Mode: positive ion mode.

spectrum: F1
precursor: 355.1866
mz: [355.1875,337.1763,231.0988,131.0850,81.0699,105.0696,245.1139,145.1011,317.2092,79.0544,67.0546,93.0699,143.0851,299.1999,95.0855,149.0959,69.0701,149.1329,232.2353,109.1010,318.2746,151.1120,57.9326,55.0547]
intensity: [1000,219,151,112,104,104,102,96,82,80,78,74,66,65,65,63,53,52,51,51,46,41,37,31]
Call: Tentative composition C20H28NaO4+. A better scan would help confirm this. Confidence 0.69. Retention time: 330 s.
Assigned peaks: 55.0547 C4H7+ | 67.0546 C5H7+ | 69.0701 C5H9+ | 79.0544 C6H7+ | 81.0699 C6H9+ | 93.0699 C7H9+ | 95.0855 C7H11+ | 105.0696 C8H9+ | 109.1010 C8H13+ | 131.0850 C10H11+ | 143.0851 C11H11+ | 145.1011 C11H13+ | 149.0959 C10H13O+ | 149.1329 C11H17+ | 151.1120 C10H15O+ | 231.0988 C12H16NaO3+ loss of C8H12O | 245.1139 C13H18NaO3+ loss of C7H10O | 337.1763 C20H26NaO3+ loss of H2O | 355.1875 C20H28NaO4+ (precursor)

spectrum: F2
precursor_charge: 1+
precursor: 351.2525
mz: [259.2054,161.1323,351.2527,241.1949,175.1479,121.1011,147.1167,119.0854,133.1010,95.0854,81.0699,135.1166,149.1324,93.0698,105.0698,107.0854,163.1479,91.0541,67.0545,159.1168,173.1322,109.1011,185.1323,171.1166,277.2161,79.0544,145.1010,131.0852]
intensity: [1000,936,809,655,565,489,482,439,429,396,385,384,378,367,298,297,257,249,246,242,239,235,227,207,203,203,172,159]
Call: Likely the lipid MG 18:4 (C21H34O4, [M+H]+). Confidence 0.72. Retention time: 344 s.
Assigned peaks: 67.0545 C5H7+ | 79.0544 C6H7+ | 81.0699 C6H9+ | 91.0541 C7H7+ | 93.0698 C7H9+ | 95.0854 C7H11+ | 105.0698 C8H9+ | 107.0854 C8H11+ | 109.1011 C8H13+ | 119.0854 C9H11+ | 121.1011 C9H13+ | 131.0852 C10H11+ | 133.1010 C10H13+ | 135.1166 C10H15+ | 145.1010 C11H13+ | 147.1167 C11H15+ | 149.1324 C11H17+ | 159.1168 C12H15+ loss of C9H20O4 | 161.1323 C12H17+ loss of C9H18O4 | 163.1479 C12H19+ loss of C9H16O4 | 171.1166 C13H15+ loss of C8H20O4 | 173.1322 C13H17+ loss of C8H18O4 | 175.1479 C13H19+ loss of C8H16O4 | 185.1323 C14H17+ loss of C7H18O4 | 241.1949 C18H25+ loss of C3H10O4 | 259.2054 C18H27O+ loss of C3H8O3 | 277.2161 C18H29O2+ loss of C3H6O2 | 351.2527 C21H35O4+ (precursor)

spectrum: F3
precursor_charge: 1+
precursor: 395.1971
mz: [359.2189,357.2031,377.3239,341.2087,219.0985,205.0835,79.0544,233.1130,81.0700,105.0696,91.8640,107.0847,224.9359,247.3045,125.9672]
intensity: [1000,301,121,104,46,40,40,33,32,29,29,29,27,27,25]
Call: Likely formula C20H33ClO4 ([M+Na]+, ion C20H33ClNaO4+). A better scan would help confirm this. Confidence 0.78. Retention time: 349 s.
Assigned peaks: 205.0835 C10H14NaO3+ loss of C10H19ClO | 219.0985 C11H16NaO3+ loss of C9H17ClO | 359.2189 C20H32NaO4+ loss of HCl

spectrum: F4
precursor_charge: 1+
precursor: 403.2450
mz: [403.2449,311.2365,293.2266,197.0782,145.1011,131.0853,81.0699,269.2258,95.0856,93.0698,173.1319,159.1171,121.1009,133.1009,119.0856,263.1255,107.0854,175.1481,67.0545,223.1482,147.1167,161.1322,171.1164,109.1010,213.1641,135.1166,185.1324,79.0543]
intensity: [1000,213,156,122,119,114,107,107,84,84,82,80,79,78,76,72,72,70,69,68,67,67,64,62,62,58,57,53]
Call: Tentative composition C22H36NaO5+. Confidence 0.78. Retention time: 353 s.
Assigned peaks: 67.0545 C5H7+ | 79.0543 C6H7+ | 81.0699 C6H9+ | 93.0698 C7H9+ | 95.0856 C7H11+ | 107.0854 C8H11+ | 109.1010 C8H13+ | 119.0856 C9H11+ | 121.1009 C9H13+ | 131.0853 C10H11+ | 133.1009 C10H13+ | 135.1166 C10H15+ | 145.1011 C11H13+ | 147.1167 C11H15+ | 159.1171 C12H15+ | 161.1322 C12H17+ | 171.1164 C13H15+ | 173.1319 C13H17+ | 175.1481 C13H19+ | 185.1324 C14H17+ | 197.0782 C8H14NaO4+ | 213.1641 C16H21+ loss of C6H15NaO5 | 263.1255 C13H20NaO4+ loss of C9H16O | 269.2258 C20H29+ loss of C2H7NaO5 | 311.2365 C22H31O+ loss of H5NaO4 | 403.2449 C22H36NaO5+ (precursor)

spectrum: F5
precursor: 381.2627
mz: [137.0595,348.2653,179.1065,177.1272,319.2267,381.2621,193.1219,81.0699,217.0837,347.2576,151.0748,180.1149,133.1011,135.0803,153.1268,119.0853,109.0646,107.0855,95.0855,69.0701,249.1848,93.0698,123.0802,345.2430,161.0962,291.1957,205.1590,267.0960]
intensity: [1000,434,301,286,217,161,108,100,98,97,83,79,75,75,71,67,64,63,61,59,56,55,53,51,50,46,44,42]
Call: Tentative composition C22H37O5+. This ion alone may not settle the call. Confidence 0.86. Retention time: 357 s.
Assigned peaks: 69.0701 C5H9+ | 81.0699 C6H9+ | 93.0698 C7H9+ | 95.0855 C7H11+ | 107.0855 C8H11+ | 109.0646 C7H9O+ | 119.0853 C9H11+ | 123.0802 C8H11O+ | 133.1011 C10H13+ | 135.0803 C9H11O+ | 137.0595 C8H9O2+ | 151.0748 C9H11O2+ | 153.1268 C10H17O+ | 161.0962 C11H13O+ | 177.1272 C12H17O+ | 179.1065 C11H15O2+ | 193.1219 C12H17O2+ loss of C10H20O3 | 205.1590 C14H21O+ loss of C8H16O4 | 249.1848 C16H25O2+ loss of C6H12O3 | 291.1957 C18H27O3+ loss of C4H10O2 | 319.2267 C20H31O3+ loss of C2H6O2 | 345.2430 C22H33O3+ loss of 2 H2O | 381.2621 C22H37O5+ (precursor)

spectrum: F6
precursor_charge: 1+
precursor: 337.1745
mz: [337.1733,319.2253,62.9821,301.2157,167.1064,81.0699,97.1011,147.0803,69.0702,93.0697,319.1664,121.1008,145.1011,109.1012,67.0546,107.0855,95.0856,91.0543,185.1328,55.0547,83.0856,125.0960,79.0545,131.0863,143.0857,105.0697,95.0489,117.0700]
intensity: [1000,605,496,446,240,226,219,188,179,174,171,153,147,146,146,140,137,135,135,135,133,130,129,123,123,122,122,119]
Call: Fragments with one fitting formula: 145.1011 C11H13+, 143.0857 C11H11+, 125.0960 C8H13O+, 121.1008 C9H13+, 117.0700 C9H9+, 109.1012 C8H13+, 107.0855 C8H11+, 105.0697 C8H9+, 97.1011 C7H13+, 95.0856 C7H11+, 95.0489 C6H7O+, 93.0697 C7H9+, 91.0543 C7H7+, 83.0856 C6H11+, 81.0699 C6H9+, 79.0545 C6H7+, 69.0702 C5H9+, 67.0546 C5H7+, 55.0547 C4H7+. Often a marker: 91.0543 (benzyl or tropylium); isomers are possible. Formula: undetermined. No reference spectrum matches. Retention time: 353 s.

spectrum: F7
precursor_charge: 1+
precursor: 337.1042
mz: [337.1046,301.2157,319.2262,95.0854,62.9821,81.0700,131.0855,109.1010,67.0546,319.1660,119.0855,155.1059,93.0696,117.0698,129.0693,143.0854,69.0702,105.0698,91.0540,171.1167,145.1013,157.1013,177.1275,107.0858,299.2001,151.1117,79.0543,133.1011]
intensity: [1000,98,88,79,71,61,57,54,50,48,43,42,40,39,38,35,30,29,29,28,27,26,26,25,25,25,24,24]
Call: Likely formula C18H18O5 ([M+Na]+, ion C18H18NaO5+). A better scan would help confirm this. Confidence 0.72. Retention time: 349 s.
Assigned peaks: 67.0546 C5H7+ | 69.0702 C5H9+ | 79.0543 C6H7+ | 81.0700 C6H9+ | 91.0540 C7H7+ | 93.0696 C7H9+ | 95.0854 C7H11+ | 105.0698 C8H9+ | 107.0858 C8H11+ | 109.1010 C8H13+ | 117.0698 C9H9+ | 119.0855 C9H11+ | 129.0693 C10H9+ | 131.0855 C10H11+ | 133.1011 C10H13+ | 143.0854 C11H11+ loss of C7H7NaO5 | 145.1013 C11H13+ loss of C7H5NaO5 | 151.1117 C10H15O+ loss of C8H3NaO4 | 157.1013 C12H13+ loss of C6H5NaO5 | 171.1167 C13H15+ loss of C5H3NaO5 | 337.1046 C18H18NaO5+ (precursor)

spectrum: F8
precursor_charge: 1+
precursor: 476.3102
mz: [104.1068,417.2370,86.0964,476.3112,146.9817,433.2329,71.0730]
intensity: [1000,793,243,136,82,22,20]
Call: Likely the lipid LPC O-14:0 (C22H48NO6P, [M+Na]+). Confidence 0.83. Retention time: 350 s.
Assigned peaks: 86.0964 C5H12N+ | 104.1068 C5H14NO+ | 146.9817 C2H5NaO4P+ | 417.2370 C19H39NaO6P+ loss of C3H9N | 476.3112 C22H48NNaO6P+ (precursor)

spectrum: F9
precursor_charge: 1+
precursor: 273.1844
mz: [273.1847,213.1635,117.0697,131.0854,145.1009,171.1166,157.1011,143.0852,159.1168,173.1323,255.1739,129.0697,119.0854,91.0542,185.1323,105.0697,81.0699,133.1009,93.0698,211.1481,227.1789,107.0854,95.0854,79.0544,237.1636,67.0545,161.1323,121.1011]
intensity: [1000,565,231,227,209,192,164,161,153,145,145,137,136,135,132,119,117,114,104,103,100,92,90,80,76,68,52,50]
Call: Tentatively the lipid FA 18:5;O (C18H26O3, [M+H-H2O]+). Confidence 0.52. Retention time: 338 s.
Assigned peaks: 67.0545 C5H7+ | 79.0544 C6H7+ loss of C12H18O2 | 81.0699 C6H9+ loss of C12H16O2 | 91.0542 C7H7+ loss of C11H18O2 | 93.0698 C7H9+ loss of C11H16O2 | 95.0854 C7H11+ loss of C11H14O2 | 105.0697 C8H9+ loss of C10H16O2 | 107.0854 C8H11+ loss of C10H14O2 | 117.0697 C9H9+ loss of C9H16O2 | 119.0854 C9H11+ loss of C9H14O2 | 121.1011 C9H13+ loss of C9H12O2 | 129.0697 C10H9+ loss of C8H16O2 | 131.0854 C10H11+ loss of C8H14O2 | 133.1009 C10H13+ loss of C8H12O2 | 143.0852 C11H11+ loss of C7H14O2 | 145.1009 C11H13+ loss of C7H12O2 | 157.1011 C12H13+ loss of C6H12O2 | 159.1168 C12H15+ loss of C6H10O2 | 161.1323 C12H17+ loss of C6H8O2 | 171.1166 C13H15+ loss of C5H10O2 | 173.1323 C13H17+ loss of C5H8O2 | 185.1323 C14H17+ loss of C4H8O2 | 211.1481 C16H19+ loss of C2H6O2 | 213.1635 C16H21+ loss of C2H4O2 | 227.1789 C17H23+ loss of CH2O2 | 237.1636 C18H21+ loss of 2 H2O | 255.1739 C18H23O+ loss of H2O | 273.1847 C18H25O2+ (precursor)

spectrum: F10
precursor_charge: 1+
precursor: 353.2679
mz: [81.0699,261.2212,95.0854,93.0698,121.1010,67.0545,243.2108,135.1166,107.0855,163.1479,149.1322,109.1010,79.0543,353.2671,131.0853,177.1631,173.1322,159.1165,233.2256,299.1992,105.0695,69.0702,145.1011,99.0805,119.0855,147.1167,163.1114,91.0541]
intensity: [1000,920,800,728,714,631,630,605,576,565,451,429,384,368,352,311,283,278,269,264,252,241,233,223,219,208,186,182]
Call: Tentatively the lipid MG 18:3 (C21H36O4, [M+H]+). Confidence 0.57. Retention time: 337 s.
Assigned peaks: 67.0545 C5H7+ | 69.0702 C5H9+ | 79.0543 C6H7+ | 81.0699 C6H9+ | 91.0541 C7H7+ | 93.0698 C7H9+ | 95.0854 C7H11+ | 99.0805 C6H11O+ | 105.0695 C8H9+ | 107.0855 C8H11+ | 109.1010 C8H13+ | 119.0855 C9H11+ | 121.1010 C9H13+ | 131.0853 C10H11+ | 135.1166 C10H15+ | 145.1011 C11H13+ | 147.1167 C11H15+ | 149.1322 C11H17+ | 159.1165 C12H15+ loss of C9H22O4 | 163.1114 C11H15O+ loss of C10H22O3 | 163.1479 C12H19+ loss of C9H18O4 | 173.1322 C13H17+ loss of C8H20O4 | 177.1631 C13H21+ loss of C8H16O4 | 233.2256 C17H29+ loss of C4H8O4 | 243.2108 C18H27+ loss of C3H10O4 | 261.2212 C18H29O+ loss of C3H8O3 | 353.2671 C21H37O4+ (precursor)

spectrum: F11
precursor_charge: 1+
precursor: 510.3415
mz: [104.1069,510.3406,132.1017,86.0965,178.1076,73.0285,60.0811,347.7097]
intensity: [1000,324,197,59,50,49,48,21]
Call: Likely LDGCC 18:4, CCC=CCC=CCC=CCC=CCCCCC(=O)OCC(O)COC(OCC[N+](C)(C)C)C(=O)[O-] or a close isomer (C28H47NO7, [M+H]+). Likely class: Fatty Acyls. Confidence 0.77. Retention time: 341 s.
Assigned peaks: 60.0811 C3H10N+ | 73.0285 C3H5O2+ | 86.0965 C5H12N+ | 104.1069 C5H14NO+ | 132.1017 C6H14NO2+ | 178.1076 C7H16NO4+ | 510.3406 C28H48NO7+ (precursor)
Possible structures for C28H47NO7 [M+H]+ (probability): LDGCC 18:4, CCC=CCC=CCC=CCC=CCCCCC(=O)OCC(O)COC(OCC[N+](C)(C)C)C(=O)[O-] 0.77 | not listed 0.23

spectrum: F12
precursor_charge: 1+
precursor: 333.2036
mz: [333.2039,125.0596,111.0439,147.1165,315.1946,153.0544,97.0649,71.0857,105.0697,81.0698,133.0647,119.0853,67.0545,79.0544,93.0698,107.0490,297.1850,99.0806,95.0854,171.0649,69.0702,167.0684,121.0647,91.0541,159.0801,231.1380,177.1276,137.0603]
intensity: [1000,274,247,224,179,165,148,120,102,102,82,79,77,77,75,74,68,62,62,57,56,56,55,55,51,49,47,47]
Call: Fragments with one fitting formula: 153.0544 C8H9O3+, 147.1165 C11H15+, 125.0596 C7H9O2+, 121.0647 C8H9O+, 119.0853 C9H11+, 111.0439 C6H7O2+, 107.0490 C7H7O+, 105.0697 C8H9+, 99.0806 C6H11O+, 97.0649 C6H9O+, 95.0854 C7H11+, 93.0698 C7H9+, 91.0541 C7H7+, 81.0698 C6H9+, 79.0544 C6H7+, 71.0857 C5H11+, 69.0702 C5H9+, 67.0545 C5H7+. Often a marker: 91.0541 (benzyl or tropylium); isomers are possible. Formula candidates: C18H30NaO4+ (90% of fragment height). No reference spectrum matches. Retention time: 336 s.

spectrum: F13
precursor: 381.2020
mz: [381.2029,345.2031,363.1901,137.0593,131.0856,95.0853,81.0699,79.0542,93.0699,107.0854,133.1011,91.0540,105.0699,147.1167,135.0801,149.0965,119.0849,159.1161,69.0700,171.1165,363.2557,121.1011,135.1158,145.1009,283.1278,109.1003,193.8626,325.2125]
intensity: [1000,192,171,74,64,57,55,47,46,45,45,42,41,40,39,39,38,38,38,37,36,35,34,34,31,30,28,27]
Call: Tentative composition C22H30NaO4+. A better scan would help confirm this. Confidence 0.72. Retention time: 345 s.
Assigned peaks: 69.0700 C5H9+ | 79.0542 C6H7+ | 81.0699 C6H9+ | 91.0540 C7H7+ | 93.0699 C7H9+ | 95.0853 C7H11+ | 105.0699 C8H9+ | 107.0854 C8H11+ | 109.1003 C8H13+ | 119.0849 C9H11+ | 121.1011 C9H13+ | 131.0856 C10H11+ | 133.1011 C10H13+ | 135.0801 C9H11O+ | 135.1158 C10H15+ | 137.0593 C8H9O2+ | 145.1009 C11H13+ | 147.1167 C11H15+ | 149.0965 C10H13O+ | 159.1161 C12H15+ | 171.1165 C13H15+ | 325.2125 C20H30NaO2+ loss of C2O2 | 381.2029 C22H30NaO4+ (precursor)
Possible structures for C22H30O4 [M+Na]+ (probability): CC(C=CC=C(C)C(=O)CC12OC1(C)CC(O)CC2(C)C)=CC=CC=O (in silico) 0.12 | not listed 0.88

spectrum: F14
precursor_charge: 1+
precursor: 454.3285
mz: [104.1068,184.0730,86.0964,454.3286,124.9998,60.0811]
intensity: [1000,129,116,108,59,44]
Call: Likely the lipid LPC O-14:0 (C22H48NO6P, [M+H]+). Confidence 0.81. Retention time: 350 s.
Assigned peaks: 60.0811 C3H10N+ | 86.0964 C5H12N+ | 104.1068 C5H14NO+ | 124.9998 C2H6O4P+ | 184.0730 C5H15NO4P+ | 454.3286 C22H49NO6P+ (precursor)

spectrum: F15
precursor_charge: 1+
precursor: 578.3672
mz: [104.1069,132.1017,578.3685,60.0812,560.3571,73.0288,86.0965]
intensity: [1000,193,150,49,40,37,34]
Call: Tentative composition C32H52NO8+. Confidence 0.52. Retention time: 342 s.
Assigned peaks: 60.0812 C3H10N+ | 104.1069 C5H14NO+ | 132.1017 C6H14NO2+ | 560.3571 C32H50NO7+ loss of H2O | 578.3685 C32H52NO8+ (precursor)

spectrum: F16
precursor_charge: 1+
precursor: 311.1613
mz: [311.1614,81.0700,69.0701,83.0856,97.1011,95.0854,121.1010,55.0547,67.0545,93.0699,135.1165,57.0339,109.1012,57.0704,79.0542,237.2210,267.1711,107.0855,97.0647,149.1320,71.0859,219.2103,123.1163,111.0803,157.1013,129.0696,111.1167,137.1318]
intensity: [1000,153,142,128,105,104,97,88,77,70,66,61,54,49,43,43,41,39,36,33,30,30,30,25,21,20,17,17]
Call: Neutral losses: CO2 to 267.1711. Formula candidates: C13H28O6P+ (96% of fragment height); C18H24NaO3+ (96% of fragment height). If right, neutral C13H27O6P, [M+H]+. If C13H28O6P+: fragments: 267.1711 C12H28O4P+, 157.1013 C12H13+, 149.1320 C11H17+, 137.1318 C10H17+, 135.1165 C10H15+, 129.0696 C10H9+, 123.1163 C9H15+, 121.1010 C9H13+, 111.1167 C8H15+, 111.0803 C7H11O+, 109.1012 C8H13+, 107.0855 C8H11+, 97.1011 C7H13+, 97.0647 C6H9O+, 95.0854 C7H11+, 93.0699 C7H9+, 83.0856 C6H11+, 81.0700 C6H9+, 79.0542 C6H7+, 71.0859 C5H11+, 69.0701 C5H9+, 67.0545 C5H7+, 57.0704 C4H9+, 57.0339 C3H5O+, 55.0547 C4H7+. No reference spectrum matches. Retention time: 344 s.

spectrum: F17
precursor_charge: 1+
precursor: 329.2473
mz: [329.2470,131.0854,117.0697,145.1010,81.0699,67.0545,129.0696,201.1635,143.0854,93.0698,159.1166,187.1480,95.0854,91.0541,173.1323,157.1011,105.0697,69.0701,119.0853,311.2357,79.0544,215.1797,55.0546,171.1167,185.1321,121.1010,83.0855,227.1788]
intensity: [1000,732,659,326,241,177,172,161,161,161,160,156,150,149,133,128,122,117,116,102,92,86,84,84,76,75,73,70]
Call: Likely the lipid FA 22:5;O (C22H34O3, [M+H-H2O]+). Confidence 0.83. Retention time: 347 s.
Assigned peaks: 55.0546 C4H7+ | 67.0545 C5H7+ | 69.0701 C5H9+ | 79.0544 C6H7+ | 81.0699 C6H9+ | 83.0855 C6H11+ | 91.0541 C7H7+ | 93.0698 C7H9+ | 95.0854 C7H11+ | 105.0697 C8H9+ | 117.0697 C9H9+ | 119.0853 C9H11+ | 121.1010 C9H13+ | 129.0696 C10H9+ | 131.0854 C10H11+ loss of C12H22O2 | 143.0854 C11H11+ loss of C11H22O2 | 145.1010 C11H13+ loss of C11H20O2 | 157.1011 C12H13+ loss of C10H20O2 | 159.1166 C12H15+ loss of C10H18O2 | 171.1167 C13H15+ loss of C9H18O2 | 173.1323 C13H17+ loss of C9H16O2 | 185.1321 C14H17+ loss of C8H16O2 | 187.1480 C14H19+ loss of C8H14O2 | 201.1635 C15H21+ loss of C7H12O2 | 215.1797 C16H23+ loss of C6H10O2 | 227.1788 C17H23+ loss of C5H10O2 | 311.2357 C22H31O+ loss of H2O | 329.2470 C22H33O2+ (precursor)

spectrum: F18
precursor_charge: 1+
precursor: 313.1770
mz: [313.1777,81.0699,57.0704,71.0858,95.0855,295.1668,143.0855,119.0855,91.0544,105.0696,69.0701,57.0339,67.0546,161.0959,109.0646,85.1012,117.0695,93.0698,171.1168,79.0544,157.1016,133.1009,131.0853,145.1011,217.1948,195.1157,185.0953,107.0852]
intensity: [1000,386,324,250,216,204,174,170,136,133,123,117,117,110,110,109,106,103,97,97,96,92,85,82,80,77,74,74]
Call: Tentative composition C20H25O3+. Confidence 0.75. Retention time: 342 s.
Assigned peaks: 57.0339 C3H5O+ | 57.0704 C4H9+ | 67.0546 C5H7+ | 69.0701 C5H9+ | 71.0858 C5H11+ | 79.0544 C6H7+ | 81.0699 C6H9+ | 85.1012 C6H13+ | 91.0544 C7H7+ | 93.0698 C7H9+ | 95.0855 C7H11+ | 105.0696 C8H9+ | 107.0852 C8H11+ | 109.0646 C7H9O+ | 117.0695 C9H9+ loss of C11H16O3 | 119.0855 C9H11+ loss of C11H14O3 | 131.0853 C10H11+ loss of C10H14O3 | 133.1009 C10H13+ loss of C10H12O3 | 143.0855 C11H11+ loss of C9H14O3 | 145.1011 C11H13+ loss of C9H12O3 | 157.1016 C12H13+ loss of C8H12O3 | 161.0959 C11H13O+ loss of C9H12O2 | 171.1168 C13H15+ loss of C7H10O3 | 185.0953 C13H13O+ loss of C7H12O2 | 195.1157 C15H15+ loss of C5H10O3 | 313.1777 C20H25O3+ (precursor)

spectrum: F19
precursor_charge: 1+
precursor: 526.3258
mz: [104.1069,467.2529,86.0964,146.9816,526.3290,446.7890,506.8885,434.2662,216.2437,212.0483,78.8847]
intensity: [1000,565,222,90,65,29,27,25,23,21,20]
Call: Neutral losses: C3H9N to 467.2529. Fragments with one fitting formula: 104.1069 C5H14NO+, 86.0964 C5H12N+. Often a marker: 104.1069 (choline), 86.0964 (leucine or isoleucine immonium); isomers are possible. Formula: undetermined. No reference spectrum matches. Retention time: 355 s.

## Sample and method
Source given for the study: environmental samples
Instrument: Q Exactive
Method: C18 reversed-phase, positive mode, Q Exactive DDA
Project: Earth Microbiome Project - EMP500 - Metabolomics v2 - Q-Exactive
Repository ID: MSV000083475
